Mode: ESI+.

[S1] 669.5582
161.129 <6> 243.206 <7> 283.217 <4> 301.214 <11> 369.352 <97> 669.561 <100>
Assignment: A weak lead: CE 18:3, C45H74O2, [M+Na]+. This ion alone may not settle the call. tR 540 s.
Peak assignments: 301.214 = C18H30NaO2+; 369.352 = C27H45+; 669.561 = precursor

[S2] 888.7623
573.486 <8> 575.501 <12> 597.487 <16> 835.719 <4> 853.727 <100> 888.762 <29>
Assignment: C55H102NO7+; most likely C55H98O7 as [M+NH4]+. No structure assigned. tR 541 s.
Peak assignments: 573.486 = C37H65O4+; 575.501 = C37H67O4+; 835.719 = C55H95O5+ loss of 2 H2O + NH3; 853.727 = C55H97O6+ loss of H2O + NH3; 888.762 = precursor

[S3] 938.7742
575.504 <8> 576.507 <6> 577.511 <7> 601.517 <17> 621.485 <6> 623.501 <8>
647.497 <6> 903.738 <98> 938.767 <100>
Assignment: Tentative composition C59H102NO7+. What was isolated is the M+2 isotope of that ion. tR 541 s.

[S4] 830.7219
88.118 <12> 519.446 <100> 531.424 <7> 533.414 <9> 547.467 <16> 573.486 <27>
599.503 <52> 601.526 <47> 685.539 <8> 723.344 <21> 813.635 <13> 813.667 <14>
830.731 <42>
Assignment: Ion formula C52H96NO6+; adduct and structure open. A better scan would help confirm this. tR 543 s.

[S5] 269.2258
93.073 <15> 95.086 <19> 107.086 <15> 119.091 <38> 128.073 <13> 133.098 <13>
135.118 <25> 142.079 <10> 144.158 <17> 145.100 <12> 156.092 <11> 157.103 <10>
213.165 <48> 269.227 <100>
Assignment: Tentative composition C20H29+. tR 544 s.

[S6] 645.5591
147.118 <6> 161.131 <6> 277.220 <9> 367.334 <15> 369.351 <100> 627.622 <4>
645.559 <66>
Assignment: A weak lead: CE 18:4, C45H72O2, [M+H]+. tR 544 s.
Peak assignments: 147.118 = C11H15+; 367.334 = C27H43+; 369.351 = C27H45+; 645.559 = precursor

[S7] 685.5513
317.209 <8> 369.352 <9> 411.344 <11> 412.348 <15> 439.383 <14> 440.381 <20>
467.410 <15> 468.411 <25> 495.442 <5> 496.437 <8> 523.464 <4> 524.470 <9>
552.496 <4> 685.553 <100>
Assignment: Ion formula C45H74NaO3+; adduct and structure open. This ion alone may not settle the call. tR 545 s.

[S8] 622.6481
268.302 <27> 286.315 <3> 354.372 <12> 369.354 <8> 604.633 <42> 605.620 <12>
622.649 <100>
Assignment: C41H84NO2+; most likely C41H83NO2 as [M+H]+. No structure assigned. A better scan would help confirm this. tR 547 s.
Peak assignments: 268.302 = C18H38N+; 354.372 = C23H48NO+; 605.620 = C41H81O2+ loss of NH3; 622.649 = precursor
Candidates for C41H83NO2 [M+H]+, with the chance of each: CCCCCCCCCCCCCCCCCCCCCCC(=O)NC(C)C(O)CCCCCCCCCCCCCCC (in silico), p=0.16; not listed, p=0.84

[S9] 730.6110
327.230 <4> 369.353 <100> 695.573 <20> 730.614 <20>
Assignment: Likely the lipid CE 22:6;O (C49H76O3, [M+NH4]+). tR 547 s.
Peak assignments: 327.230 = C22H31O2+; 369.353 = C27H45+; 695.573 = C49H75O2+ loss of H2O + NH3; 730.614 = precursor

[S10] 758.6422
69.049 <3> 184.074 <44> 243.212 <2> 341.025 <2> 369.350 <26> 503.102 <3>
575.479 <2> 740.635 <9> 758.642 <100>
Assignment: A weak lead: PE O-39:0, C44H90NO7P, [M+H-H2O]+. tR 548 s.
Peak assignments: 184.074 = C5H15NO4P+; 243.212 = C18H27+; 369.350 = C27H45+; 575.479 = C33H68O5P+; 740.635 = C44H87NO5P+ loss of H2O; 758.642 = precursor

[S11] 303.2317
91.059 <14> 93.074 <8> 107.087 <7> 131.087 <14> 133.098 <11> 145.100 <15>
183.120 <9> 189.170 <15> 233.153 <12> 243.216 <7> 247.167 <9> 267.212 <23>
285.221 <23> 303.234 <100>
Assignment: Ion formula C20H31O2+; adduct and structure open. tR 549 s.

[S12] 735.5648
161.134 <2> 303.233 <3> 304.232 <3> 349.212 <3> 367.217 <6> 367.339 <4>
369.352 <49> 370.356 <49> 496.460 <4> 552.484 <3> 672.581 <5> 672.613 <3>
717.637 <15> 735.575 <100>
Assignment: Likely the lipid CE 22:6;O (C49H76O3, [M+Na]+). This ion alone may not settle the call. tR 551 s.
Peak assignments: 303.233 = C20H31O2+; 349.212 = C22H30NaO2+; 367.339 = C27H43+; 735.575 = precursor

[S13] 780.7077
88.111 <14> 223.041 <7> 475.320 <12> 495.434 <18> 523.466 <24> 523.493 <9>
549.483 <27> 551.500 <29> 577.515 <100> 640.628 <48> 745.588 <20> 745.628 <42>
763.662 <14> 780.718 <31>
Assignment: Ion formula C48H94NO6+; adduct and structure open. A better scan would help confirm this. tR 551 s.

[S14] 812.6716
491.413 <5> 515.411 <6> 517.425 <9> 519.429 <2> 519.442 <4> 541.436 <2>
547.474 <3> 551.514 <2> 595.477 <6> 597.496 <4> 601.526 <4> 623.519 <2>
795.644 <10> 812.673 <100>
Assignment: Tentative composition C51H90NO6+. tR 554 s.
Peak assignments: 515.411 = C33H55O4+; 517.425 = C33H57O4+; 519.442 = C33H59O4+; 547.474 = C35H63O4+; 595.477 = C39H63O4+; 812.673 = precursor

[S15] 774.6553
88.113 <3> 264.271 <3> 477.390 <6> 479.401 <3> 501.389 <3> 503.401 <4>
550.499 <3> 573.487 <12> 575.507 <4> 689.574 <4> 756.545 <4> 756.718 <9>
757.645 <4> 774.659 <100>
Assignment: Tentative composition C48H88NO6+. A better scan would help confirm this. tR 556 s.
Peak assignments: 503.401 = C31H53NO4+•; 573.487 = C37H65O4+; 575.507 = C37H67O4+; 689.574 = C43H77O6+ loss of C5H11N; 774.659 = precursor

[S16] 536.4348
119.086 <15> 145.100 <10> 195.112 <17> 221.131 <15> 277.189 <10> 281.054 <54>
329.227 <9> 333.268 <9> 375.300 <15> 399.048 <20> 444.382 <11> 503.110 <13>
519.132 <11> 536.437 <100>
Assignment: Fragments with one fitting formula: 119.086 C9H11+. No formula scored well. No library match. tR 565 s.

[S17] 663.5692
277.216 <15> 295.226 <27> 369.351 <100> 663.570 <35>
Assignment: C45H75O3+; most likely C45H74O3 as [M+H]+. No structure assigned. tR 565 s.
Peak assignments: 277.216 = C18H29O2+; 295.226 = C18H31O3+; 369.351 = C27H45+; 663.570 = precursor
Candidates for C45H74O3 [M+H]+, with the chance of each: CCCCCc1oc(CCCCCCC(=O)OC2CCC3(C)C(=CCC4C3CCC3(C)C(C(C)CCCC(C)C)CCC43)C2)c(C)c1C, p=0.14; not listed, p=0.86

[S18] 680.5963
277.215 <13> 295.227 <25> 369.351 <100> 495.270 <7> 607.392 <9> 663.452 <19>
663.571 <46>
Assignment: Tentatively CCCc1oc(CCCCCCCCC(=O)OC2CCC3(C)C(=CCC4C3CCC3(C)C(C(C)CCCC(C)C)CCC43)C2)c(C)c1C or a related isomer (C45H74O3, [M+NH4]+). tR 566 s.
Peak assignments: 277.215 = C18H29O2+; 295.227 = C18H31O3+; 369.351 = C27H45+; 663.571 = C45H75O3+ loss of NH3
Candidates for C45H74O3 [M+NH4]+, with the chance of each: CCCCCc1oc(CCCCCCC(=O)OC2CCC3(C)C(=CCC4C3CCC3(C)C(C(C)CCCC(C)C)CCC43)C2)c(C)c1C, p=0.14; CCCc1oc(CCCCCCCCC(=O)OC2CCC3(C)C(=CCC4C3CCC3(C)C(C(C)CCCC(C)C)CCC43)C2)c(C)c1C, p=0.10; not listed, p=0.76

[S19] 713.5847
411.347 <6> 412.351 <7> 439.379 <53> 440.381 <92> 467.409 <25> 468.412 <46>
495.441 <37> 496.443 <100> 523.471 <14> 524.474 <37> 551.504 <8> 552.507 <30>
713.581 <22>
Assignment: Tentative composition C47H78NaO3+. This ion alone may not settle the call. Much of the strong signal is not assigned to this ion. tR 566 s.

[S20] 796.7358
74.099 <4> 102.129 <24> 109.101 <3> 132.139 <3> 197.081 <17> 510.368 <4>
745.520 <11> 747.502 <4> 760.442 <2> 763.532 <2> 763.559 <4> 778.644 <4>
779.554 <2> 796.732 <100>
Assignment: Fragments with one fitting formula: 132.139 C7H18NO+, 109.101 C8H13+. No formula scored well. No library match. tR 566 s.

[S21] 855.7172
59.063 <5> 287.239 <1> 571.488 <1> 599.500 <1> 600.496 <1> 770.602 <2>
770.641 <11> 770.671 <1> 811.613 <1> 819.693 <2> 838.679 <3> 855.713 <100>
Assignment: Tentative composition C53H95N2O6+. This ion alone may not settle the call. tR 569 s.
Peak assignments: 287.239 = C20H31O+; 600.496 = C38H66NO4+; 770.641 = C52H84NO3+ loss of CH11NO3; 770.671 = C49H88NO5+ loss of C4H7NO; 819.693 = C53H91N2O4+ loss of 2 H2O; 855.713 = precursor

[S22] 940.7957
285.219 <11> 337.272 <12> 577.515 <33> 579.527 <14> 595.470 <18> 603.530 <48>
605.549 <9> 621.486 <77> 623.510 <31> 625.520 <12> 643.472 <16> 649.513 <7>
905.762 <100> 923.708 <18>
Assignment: Tentative composition C59H106NO7+. A better scan would help confirm this. tR 570 s.

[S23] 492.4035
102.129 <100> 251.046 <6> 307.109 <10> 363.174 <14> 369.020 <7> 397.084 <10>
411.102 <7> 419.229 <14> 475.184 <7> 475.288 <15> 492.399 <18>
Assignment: Tentative composition C30H54NO4+. The call may need more than this one scan. Much of the strong signal is not assigned to this ion. tR 570 s.

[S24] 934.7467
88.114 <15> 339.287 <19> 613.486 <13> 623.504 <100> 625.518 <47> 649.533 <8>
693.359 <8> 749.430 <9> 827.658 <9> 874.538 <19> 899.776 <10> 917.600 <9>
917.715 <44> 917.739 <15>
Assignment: Tentative composition C59H100NO7+. tR 572 s.
Peak assignments: 623.504 = C41H67O4+; 625.518 = C41H69O4+

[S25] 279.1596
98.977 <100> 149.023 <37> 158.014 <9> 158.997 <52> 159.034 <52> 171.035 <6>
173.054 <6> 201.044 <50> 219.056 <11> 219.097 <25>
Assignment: Likely calcium adduct ion: CaC10H27N2O4+. tR 573 s.

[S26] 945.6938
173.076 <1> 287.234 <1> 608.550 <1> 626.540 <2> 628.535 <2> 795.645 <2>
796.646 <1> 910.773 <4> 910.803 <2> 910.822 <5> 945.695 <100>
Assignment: Tentative composition C61H94NaO6+. This ion alone may not settle the call. tR 575 s.

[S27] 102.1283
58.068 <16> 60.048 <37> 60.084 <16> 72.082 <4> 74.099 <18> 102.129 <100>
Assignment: Tentative composition C6H16N+. tR 575 s.

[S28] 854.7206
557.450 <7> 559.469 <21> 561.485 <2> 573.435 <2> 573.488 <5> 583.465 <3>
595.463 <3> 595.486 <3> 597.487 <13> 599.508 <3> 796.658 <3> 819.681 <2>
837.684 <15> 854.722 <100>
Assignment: Ion formula C54H96NO6+; adduct and structure open. tR 579 s.

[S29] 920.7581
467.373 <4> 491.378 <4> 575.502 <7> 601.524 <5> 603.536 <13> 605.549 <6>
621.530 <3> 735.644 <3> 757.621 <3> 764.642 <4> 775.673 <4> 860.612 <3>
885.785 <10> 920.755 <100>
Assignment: Tentative composition C59H100NO6+. What was isolated is the M+2 isotope of that ion. tR 579 s.

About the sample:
Method: positive ion mode
Run type: pooled QC
Study: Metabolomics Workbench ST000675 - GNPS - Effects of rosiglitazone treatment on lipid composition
